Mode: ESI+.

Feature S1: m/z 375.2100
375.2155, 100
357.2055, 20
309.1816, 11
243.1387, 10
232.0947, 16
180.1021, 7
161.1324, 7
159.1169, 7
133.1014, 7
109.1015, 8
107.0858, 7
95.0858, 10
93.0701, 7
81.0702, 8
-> By mass alone: 161.1324 C12H17+, 159.1169 C12H15+, 133.1014 C10H13+, 109.1015 C8H13+, 107.0858 C8H11+, 95.0858 C7H11+, 93.0701 C7H9+, 81.0702 C6H9+. Observed at 3.2 min.

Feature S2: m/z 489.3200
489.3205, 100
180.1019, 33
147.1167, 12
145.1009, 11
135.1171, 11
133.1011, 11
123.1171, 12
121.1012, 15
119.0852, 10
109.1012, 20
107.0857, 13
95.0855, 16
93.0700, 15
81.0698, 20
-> By mass alone: 147.1167 C11H15+, 145.1009 C11H13+, 135.1171 C10H15+, 133.1011 C10H13+, 123.1171 C9H15+, 121.1012 C9H13+, 119.0852 C9H11+, 109.1012 C8H13+, 107.0857 C8H11+, 95.0855 C7H11+, 93.0700 C7H9+, 81.0698 C6H9+. Observed at 3.5 min.

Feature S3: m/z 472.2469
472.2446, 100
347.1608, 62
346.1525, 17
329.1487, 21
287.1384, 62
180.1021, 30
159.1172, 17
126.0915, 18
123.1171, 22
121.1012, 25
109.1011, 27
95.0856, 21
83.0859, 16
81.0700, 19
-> Likely formula C25H33N3O6 ([M+H]+, ion C25H34N3O6+). This scan alone may not settle the call. Observed at 3.5 min.
Fragment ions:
  m/z 81.0700 C6H9+
  m/z 83.0859 C6H11+
  m/z 95.0856 C7H11+
  m/z 109.1011 C8H13+
  m/z 121.1012 C9H13+
  m/z 123.1171 C9H15+
  m/z 126.0915 C7H12NO+
  m/z 159.1172 C12H15+
  m/z 180.1021 C10H14NO2+
  m/z 287.1384 C16H19N2O3+
  m/z 329.1487 C18H21N2O4+
  m/z 346.1525 C18H22N2O5+•
  m/z 347.1608 C18H23N2O5+
  m/z 472.2446 C25H34N3O6+ precursor

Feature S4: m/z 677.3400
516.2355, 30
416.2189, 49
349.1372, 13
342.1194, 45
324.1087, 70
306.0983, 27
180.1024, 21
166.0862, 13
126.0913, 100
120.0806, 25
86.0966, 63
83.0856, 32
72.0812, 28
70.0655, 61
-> By mass alone: 120.0806 C8H10N+, 86.0966 C5H12N+, 83.0856 C6H11+, 72.0812 C4H10N+, 70.0655 C4H8N+. Commonly read as 120.0806 (phenylalanine immonium), 86.0966 (leucine or isoleucine immonium), 70.0655 (proline immonium), though other structures fit. Observed at 3.2 min.

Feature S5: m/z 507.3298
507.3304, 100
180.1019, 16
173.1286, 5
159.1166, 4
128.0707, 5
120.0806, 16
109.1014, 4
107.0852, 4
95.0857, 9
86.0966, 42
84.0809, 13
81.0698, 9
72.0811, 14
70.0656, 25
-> By mass alone: 159.1166 C12H15+, 120.0806 C8H10N+, 109.1014 C8H13+, 107.0852 C8H11+, 95.0857 C7H11+, 86.0966 C5H12N+, 84.0809 C5H10N+, 81.0698 C6H9+, 72.0811 C4H10N+, 70.0656 C4H8N+. Commonly read as 120.0806 (phenylalanine immonium), 86.0966 (leucine or isoleucine immonium), 84.0809 (lysine or pipecolate immonium), though other structures fit. Observed at 3.0 min.

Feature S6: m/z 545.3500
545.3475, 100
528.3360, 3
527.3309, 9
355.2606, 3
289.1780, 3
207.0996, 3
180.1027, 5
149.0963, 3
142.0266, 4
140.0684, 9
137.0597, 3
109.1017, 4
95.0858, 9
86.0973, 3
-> By mass alone: 109.1017 C8H13+, 95.0858 C7H11+, 86.0973 C5H12N+. Commonly read as 86.0973 (leucine or isoleucine immonium), though other structures fit. Observed at 4.1 min.

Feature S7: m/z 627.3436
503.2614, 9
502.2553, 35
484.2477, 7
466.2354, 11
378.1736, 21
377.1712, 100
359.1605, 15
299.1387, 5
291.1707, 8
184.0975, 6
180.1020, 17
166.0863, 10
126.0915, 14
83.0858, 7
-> Ion formula probably C33H47N4O8+. Observed at 3.7 min.
Fragment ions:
  m/z 83.0858 C6H11+
  m/z 126.0915 C7H12NO+
  m/z 166.0863 C9H12NO2+
  m/z 180.1020 C10H14NO2+
  m/z 184.0975 C9H14NO3+
  m/z 291.1707 C16H23N2O3+
  m/z 299.1387 C17H19N2O3+
  m/z 359.1605 C19H23N2O5+
  m/z 377.1712 C19H25N2O6+
  m/z 466.2354 C26H32N3O5+
  m/z 484.2477 C31H34NO4+
  m/z 502.2553 C26H36N3O7+

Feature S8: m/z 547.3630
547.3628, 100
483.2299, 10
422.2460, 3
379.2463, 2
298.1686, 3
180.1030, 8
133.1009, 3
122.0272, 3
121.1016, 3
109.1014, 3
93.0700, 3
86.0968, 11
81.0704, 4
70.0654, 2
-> By mass alone: 133.1009 C10H13+, 121.1016 C9H13+, 109.1014 C8H13+, 93.0700 C7H9+, 86.0968 C5H12N+, 81.0704 C6H9+, 70.0654 C4H8N+. Commonly read as 86.0968 (leucine or isoleucine immonium), 70.0654 (proline immonium), though other structures fit. Observed at 3.5 min.

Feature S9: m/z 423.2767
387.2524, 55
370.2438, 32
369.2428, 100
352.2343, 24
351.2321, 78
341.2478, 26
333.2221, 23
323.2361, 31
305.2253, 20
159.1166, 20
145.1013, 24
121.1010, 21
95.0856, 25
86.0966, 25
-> By mass alone: 159.1166 C12H15+, 145.1013 C11H13+, 121.1010 C9H13+, 95.0856 C7H11+, 86.0966 C5H12N+. Commonly read as 86.0966 (leucine or isoleucine immonium), though other structures fit. Observed at 3.1 min.

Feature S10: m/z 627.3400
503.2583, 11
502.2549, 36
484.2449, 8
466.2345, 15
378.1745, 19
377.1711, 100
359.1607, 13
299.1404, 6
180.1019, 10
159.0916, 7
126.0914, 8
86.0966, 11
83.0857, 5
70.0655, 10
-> Ion formula probably C33H47N4O8+. Observed at 3.1 min.
Fragment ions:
  m/z 70.0655 C4H8N+
  m/z 83.0857 C6H11+
  m/z 86.0966 C5H12N+
  m/z 126.0914 C7H12NO+
  m/z 159.0916 C10H11N2+
  m/z 180.1019 C10H14NO2+
  m/z 299.1404 C17H19N2O3+
  m/z 359.1607 C19H23N2O5+
  m/z 377.1711 C19H25N2O6+
  m/z 466.2345 C26H32N3O5+
  m/z 484.2449 C26H34N3O6+
  m/z 502.2549 C26H36N3O7+

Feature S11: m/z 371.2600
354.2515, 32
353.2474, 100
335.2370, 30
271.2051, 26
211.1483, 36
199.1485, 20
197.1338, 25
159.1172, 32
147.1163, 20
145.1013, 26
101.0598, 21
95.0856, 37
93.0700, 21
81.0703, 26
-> By mass alone: 159.1172 C12H15+, 147.1163 C11H15+, 145.1013 C11H13+, 95.0856 C7H11+, 93.0700 C7H9+, 81.0703 C6H9+. Observed at 3.0 min.

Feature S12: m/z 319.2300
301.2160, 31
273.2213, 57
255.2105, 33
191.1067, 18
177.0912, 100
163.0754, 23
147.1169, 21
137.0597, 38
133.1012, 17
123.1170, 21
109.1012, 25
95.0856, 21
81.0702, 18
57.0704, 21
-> By mass alone: 109.1012 C8H13+, 95.0856 C7H11+, 81.0702 C6H9+, 57.0704 C4H9+. Observed at 4.1 min.

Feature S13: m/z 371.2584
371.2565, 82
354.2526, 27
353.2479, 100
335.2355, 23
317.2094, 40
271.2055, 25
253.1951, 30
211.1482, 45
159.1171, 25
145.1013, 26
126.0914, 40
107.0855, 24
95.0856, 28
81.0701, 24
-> Neutral losses: H2O to 353.2479. By mass alone: 159.1171 C12H15+, 145.1013 C11H13+, 107.0855 C8H11+, 95.0856 C7H11+, 81.0701 C6H9+. Observed at 3.2 min.

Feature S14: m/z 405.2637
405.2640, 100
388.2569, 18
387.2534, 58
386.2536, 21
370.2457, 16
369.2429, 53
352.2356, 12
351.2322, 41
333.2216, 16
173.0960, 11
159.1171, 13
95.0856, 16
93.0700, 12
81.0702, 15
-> Likely formula C24H36O5 ([M+H]+, ion C24H37O5+). Class: Steroids and steroid derivatives. Observed at 3.8 min.
Chance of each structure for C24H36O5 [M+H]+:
  12alpha-hydroxy-3,7-diketocholanic acid, CC(CCC(=O)O)C1CCC2C3C(=O)CC4CC(=O)CCC4(C)C3CC(O)C12C 0.15
  3alpha,12alpha-Dihydroxy-6-oxo-5beta-chol-7-en-24-oic Acid, CC(CCC(=O)O)C1CCC2C3=CC(=O)C4CC(O)CCC4(C)C3CC(O)C21C 0.09
  6,7-diketolithocholic acid, CC(CCC(=O)O)C1CCC2C3C(=O)C(=O)C4CC(O)CCC4(C)C3CCC12C 0.04
  3alpha-Hydroxy-1,7-dioxo-5beta-cholan-24-oic Acid, CC(CCC(=O)O)C1CCC2C3C(=O)CC4CC(O)CC(=O)C4(C)C3CCC12C 0.04
  2beta,3beta-Dihydroxy-6-oxo-5alpha-chol-7-en-24-oic acid, CC(CCC(=O)O)C1CCC2C3=CC(=O)C4CC(O)C(O)CC4(C)C3CCC21C 0.03
  not listed 0.65
Fragment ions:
  m/z 81.0702 C6H9+
  m/z 93.0700 C7H9+
  m/z 95.0856 C7H11+
  m/z 159.1171 C12H15+
  m/z 173.0960 C12H13O+
  m/z 333.2216 C24H29O+
  m/z 351.2322 C24H31O2+
  m/z 369.2429 C24H33O3+
  m/z 387.2534 C24H35O4+
  m/z 405.2640 C24H37O5+ precursor

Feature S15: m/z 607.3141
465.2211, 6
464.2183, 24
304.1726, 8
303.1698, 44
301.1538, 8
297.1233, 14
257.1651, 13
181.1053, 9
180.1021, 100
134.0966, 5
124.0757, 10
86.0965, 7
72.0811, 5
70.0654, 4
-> Ion formula probably C33H43N4O7+. Observed at 3.3 min.
Fragment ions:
  m/z 70.0654 C4H8N+
  m/z 72.0811 C4H10N+
  m/z 86.0965 C5H12N+
  m/z 124.0757 C7H10NO+
  m/z 134.0966 C9H12N+
  m/z 180.1021 C10H14NO2+
  m/z 257.1651 C16H21N2O+
  m/z 297.1233 C17H17N2O3+
  m/z 301.1538 C17H21N2O3+
  m/z 303.1698 C17H23N2O3+
  m/z 464.2183 C26H30N3O5+

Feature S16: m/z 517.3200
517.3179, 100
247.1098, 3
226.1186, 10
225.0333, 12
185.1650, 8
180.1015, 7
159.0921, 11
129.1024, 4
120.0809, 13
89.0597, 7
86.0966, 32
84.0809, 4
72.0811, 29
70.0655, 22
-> By mass alone: 159.0921 C10H11N2+, 120.0809 C8H10N+, 89.0597 C4H9O2+, 86.0966 C5H12N+, 84.0809 C5H10N+, 72.0811 C4H10N+, 70.0655 C4H8N+. Commonly read as 159.0921 (tryptophan immonium), 120.0809 (phenylalanine immonium), 89.0597 (polyethylene glycol unit), though other structures fit. Observed at 3.0 min.

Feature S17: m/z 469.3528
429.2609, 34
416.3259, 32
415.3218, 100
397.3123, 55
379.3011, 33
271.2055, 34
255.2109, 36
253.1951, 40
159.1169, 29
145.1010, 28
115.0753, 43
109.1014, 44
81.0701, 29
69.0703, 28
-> Likely formula C27H48O6 ([M+H]+, ion C27H49O6+). Class: Steroids and steroid derivatives. This scan alone may not settle the call. Observed at 3.5 min.
Fragment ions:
  m/z 69.0703 C5H9+
  m/z 81.0701 C6H9+
  m/z 109.1014 C8H13+
  m/z 115.0753 C6H11O2+
  m/z 145.1010 C11H13+
  m/z 159.1169 C12H15+
  m/z 253.1951 C19H25+
  m/z 255.2109 C19H27+
  m/z 379.3011 C27H39O+
  m/z 397.3123 C27H41O2+
  m/z 415.3218 C27H43O3+

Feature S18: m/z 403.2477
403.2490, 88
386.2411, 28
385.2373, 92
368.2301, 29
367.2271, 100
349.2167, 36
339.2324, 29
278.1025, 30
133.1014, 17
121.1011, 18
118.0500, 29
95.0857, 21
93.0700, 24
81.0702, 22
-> Neutral losses: H2O to 385.2373, 2 H2O to 367.2271, 3 H2O to 349.2167, CH2O2 + H2O to 339.2324. By mass alone: 133.1014 C10H13+, 121.1011 C9H13+, 118.0500 C4H8NO3+, 95.0857 C7H11+, 93.0700 C7H9+, 81.0702 C6H9+. Observed at 3.3 min.

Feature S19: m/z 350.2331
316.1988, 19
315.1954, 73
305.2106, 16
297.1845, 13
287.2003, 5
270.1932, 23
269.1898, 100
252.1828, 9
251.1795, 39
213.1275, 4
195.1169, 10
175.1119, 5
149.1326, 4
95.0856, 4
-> [M+NH4]+ of C20H28O4; a weak lead is CC(C)(O)c1ccc2c(c1)C(O)CC1C(C)(C(=O)O)CCCC21C or something close to it. Observed at 4.0 min.
Chance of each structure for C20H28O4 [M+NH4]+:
  CC(C)(O)c1ccc2c(c1)C(O)CC1C(C)(C(=O)O)CCCC21C 0.28
  CC(CO)c1ccc2c(c1)C(O)CC1C(C)(C(=O)O)CCCC21C 0.12
  1beta,7beta-Dihydroxydehydroabietic acid, CC(C)c1ccc2c(c1)C(O)CC1C(C)(C(=O)O)CCC(O)C21C 0.05
  CC(C)(O)c1ccc2c(c1)CCC1C(C)(C(=O)O)CCC(O)C21C 0.03
  CC(O)(CO)c1ccc2c(c1)CCC1C(C)(C(=O)O)CCCC21C 0.03
  not listed 0.49
Fragment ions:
  m/z 95.0856 C7H11+
  m/z 149.1326 C11H17+
  m/z 175.1119 C12H15O+
  m/z 251.1795 C19H23+
  m/z 269.1898 C19H25O+
  m/z 287.2003 C19H27O2+
  m/z 297.1845 C20H25O2+
  m/z 305.2106 C19H29O3+
  m/z 315.1954 C20H27O3+

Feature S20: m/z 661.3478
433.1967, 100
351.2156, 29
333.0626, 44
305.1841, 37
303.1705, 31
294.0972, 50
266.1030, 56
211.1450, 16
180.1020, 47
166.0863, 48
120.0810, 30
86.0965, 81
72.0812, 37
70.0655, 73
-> Ion formula probably C33H49N4O10+. This scan alone may not settle the call. Observed at 3.1 min.
Fragment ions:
  m/z 70.0655 C4H8N+
  m/z 72.0812 C4H10N+
  m/z 86.0965 C5H12N+
  m/z 120.0810 C8H10N+
  m/z 166.0863 C9H12NO2+
  m/z 180.1020 C10H14NO2+
  m/z 211.1450 C11H19N2O2+
  m/z 266.1030 C13H16NO5+
  m/z 294.0972 C14H16NO6+
  m/z 303.1705 C17H23N2O3+
  m/z 433.1967 C22H29N2O7+

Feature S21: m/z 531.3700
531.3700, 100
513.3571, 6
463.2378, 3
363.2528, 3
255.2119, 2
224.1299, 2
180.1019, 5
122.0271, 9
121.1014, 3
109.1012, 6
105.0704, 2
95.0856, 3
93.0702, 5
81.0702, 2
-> Ion formula probably C32H51O6+. This scan alone may not settle the call. Observed at 4.0 min.
Fragment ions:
  m/z 81.0702 C6H9+
  m/z 93.0702 C7H9+
  m/z 95.0856 C7H11+
  m/z 105.0704 C8H9+
  m/z 109.1012 C8H13+
  m/z 121.1014 C9H13+
  m/z 255.2119 C19H27+
  m/z 363.2528 C22H35O4+
  m/z 513.3571 C32H49O5+
  m/z 531.3700 C32H51O6+ precursor

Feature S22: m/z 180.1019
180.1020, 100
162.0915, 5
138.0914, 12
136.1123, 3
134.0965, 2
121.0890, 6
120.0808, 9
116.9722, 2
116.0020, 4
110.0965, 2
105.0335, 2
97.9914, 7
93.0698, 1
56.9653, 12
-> Composition C10H14NO2+; not identified further. May be an in-source fragment. Observed at 3.1 min.
Fragment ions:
  m/z 93.0698 C7H9+
  m/z 105.0335 C7H5O+
  m/z 110.0965 C7H12N+
  m/z 120.0808 C8H10N+
  m/z 121.0890 C8H11N+•
  m/z 134.0965 C9H12N+
  m/z 136.1123 C9H14N+
  m/z 138.0914 C8H12NO+
  m/z 162.0915 C10H12NO+
  m/z 180.1020 C10H14NO2+ precursor

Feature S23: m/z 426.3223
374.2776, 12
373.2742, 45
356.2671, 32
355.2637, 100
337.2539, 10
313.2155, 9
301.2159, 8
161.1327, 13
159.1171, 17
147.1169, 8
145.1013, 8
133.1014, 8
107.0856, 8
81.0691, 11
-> Likely Muricholic acid, CC(CCC(=O)O)C1CCC2C3C(O)C(O)C4CC(O)CCC4(C)C3CCC12C (C24H40O5, [M+NH4]+). Class: Steroids and steroid derivatives. Observed at 3.7 min.
Chance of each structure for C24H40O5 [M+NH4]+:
  Muricholic acid, CC(CCC(=O)O)C1CCC2C3C(O)C(O)C4CC(O)CCC4(C)C3CCC12C 0.72
  CC(CCC(=O)O)C1CCC2C3C(O)CC4CC(O)CCC4(C)C3C(O)CC12C 0.05
  not listed 0.23
Fragment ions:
  m/z 81.0691 C6H9+
  m/z 107.0856 C8H11+
  m/z 133.1014 C10H13+
  m/z 145.1013 C11H13+
  m/z 147.1169 C11H15+
  m/z 159.1171 C12H15+
  m/z 161.1327 C12H17+
  m/z 313.2155 C21H29O2+
  m/z 337.2539 C24H33O+
  m/z 355.2637 C24H35O2+
  m/z 373.2742 C24H37O3+

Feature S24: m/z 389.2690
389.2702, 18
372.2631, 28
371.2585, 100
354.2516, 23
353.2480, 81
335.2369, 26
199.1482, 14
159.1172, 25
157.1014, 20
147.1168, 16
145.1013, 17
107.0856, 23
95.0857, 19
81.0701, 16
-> Composition C24H37O4+; not identified further. This scan alone may not settle the call. Observed at 3.6 min.
Fragment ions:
  m/z 81.0701 C6H9+
  m/z 95.0857 C7H11+
  m/z 107.0856 C8H11+
  m/z 145.1013 C11H13+
  m/z 147.1168 C11H15+
  m/z 157.1014 C12H13+
  m/z 159.1172 C12H15+
  m/z 199.1482 C15H19+
  m/z 335.2369 C24H31O+
  m/z 353.2480 C24H33O2+
  m/z 371.2585 C24H35O3+
  m/z 389.2702 C24H37O4+ precursor

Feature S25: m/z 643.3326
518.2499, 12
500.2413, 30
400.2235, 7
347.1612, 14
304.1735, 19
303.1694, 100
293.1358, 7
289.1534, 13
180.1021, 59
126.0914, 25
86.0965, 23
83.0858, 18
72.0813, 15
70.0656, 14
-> Likely formula C33H46N4O9 ([M+H]+, ion C33H47N4O9+). Observed at 3.4 min.
Fragment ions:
  m/z 70.0656 C4H8N+
  m/z 72.0813 C4H10N+
  m/z 83.0858 C6H11+
  m/z 86.0965 C5H12N+
  m/z 126.0914 C7H12NO+
  m/z 180.1021 C10H14NO2+
  m/z 289.1534 C16H21N2O3+
  m/z 293.1358 C11H21N2O7+
  m/z 303.1694 C17H23N2O3+
  m/z 347.1612 C18H23N2O5+
  m/z 400.2235 C22H30N3O4+
  m/z 518.2499 C26H36N3O8+

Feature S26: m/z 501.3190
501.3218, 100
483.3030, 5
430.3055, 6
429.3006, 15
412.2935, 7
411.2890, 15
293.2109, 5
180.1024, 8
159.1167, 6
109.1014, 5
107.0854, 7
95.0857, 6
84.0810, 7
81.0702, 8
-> By mass alone: 159.1167 C12H15+, 109.1014 C8H13+, 107.0854 C8H11+, 95.0857 C7H11+, 84.0810 C5H10N+, 81.0702 C6H9+. Commonly read as 84.0810 (lysine or pipecolate immonium), though other structures fit. Observed at 3.6 min.

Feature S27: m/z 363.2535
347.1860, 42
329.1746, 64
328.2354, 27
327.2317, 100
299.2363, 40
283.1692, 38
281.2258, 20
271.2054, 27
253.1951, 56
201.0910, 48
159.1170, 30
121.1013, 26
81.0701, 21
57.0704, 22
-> Likely formula C22H34O4 ([M+H]+, ion C22H35O4+). Class: Steroids and steroid derivatives. Observed at 3.4 min.
Chance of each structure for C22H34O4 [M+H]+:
  CC(C(=O)O)C1CCC2C3CCC4CC(O)CCC4(C)C3C(=O)CC12C 0.20
  CC1CCC2C3CCC(C(C)C(=O)O)C3(C)CC(=O)C23CCCC(C1)O3 0.07
  CC1C(=O)OC2CC3C4CCC5CC(O)C(O)CC5(C)C4CCC3(C)C21 0.06
  not listed 0.67
Fragment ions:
  m/z 57.0704 C4H9+
  m/z 81.0701 C6H9+
  m/z 121.1013 C9H13+
  m/z 159.1170 C12H15+
  m/z 253.1951 C19H25+
  m/z 271.2054 C19H27O+
  m/z 281.2258 C21H29+
  m/z 283.1692 C19H23O2+
  m/z 299.2363 C21H31O+
  m/z 327.2317 C22H31O2+

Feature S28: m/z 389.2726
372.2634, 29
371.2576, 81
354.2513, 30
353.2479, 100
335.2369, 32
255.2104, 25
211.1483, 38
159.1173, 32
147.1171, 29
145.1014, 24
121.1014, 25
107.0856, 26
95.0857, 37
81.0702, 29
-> By mass alone: 159.1173 C12H15+, 147.1171 C11H15+, 145.1014 C11H13+, 121.1014 C9H13+, 107.0856 C8H11+, 95.0857 C7H11+, 81.0702 C6H9+. Observed at 3.0 min.

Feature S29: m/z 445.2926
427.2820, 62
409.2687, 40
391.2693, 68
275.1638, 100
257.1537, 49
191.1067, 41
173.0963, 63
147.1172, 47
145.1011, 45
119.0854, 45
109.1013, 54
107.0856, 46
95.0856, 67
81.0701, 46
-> Ion formula probably C27H41O5+. Another ion of the same compound would help confirm this. Observed at 3.8 min.
Fragment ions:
  m/z 81.0701 C6H9+
  m/z 95.0856 C7H11+
  m/z 107.0856 C8H11+
  m/z 109.1013 C8H13+
  m/z 119.0854 C9H11+
  m/z 145.1011 C11H13+
  m/z 147.1172 C11H15+
  m/z 173.0963 C12H13O+
  m/z 191.1067 C12H15O2+
  m/z 257.1537 C17H21O2+
  m/z 275.1638 C17H23O3+

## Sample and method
Organism or sample type: Rattus norvegicus
MS platform: Q Exactive
Preparation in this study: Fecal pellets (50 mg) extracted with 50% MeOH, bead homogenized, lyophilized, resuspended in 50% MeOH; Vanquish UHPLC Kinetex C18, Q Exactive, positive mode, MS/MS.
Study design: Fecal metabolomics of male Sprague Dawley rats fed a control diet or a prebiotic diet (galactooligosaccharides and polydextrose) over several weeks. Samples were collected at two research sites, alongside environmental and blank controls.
This injection: material: feces
Title: ONR RatStudy
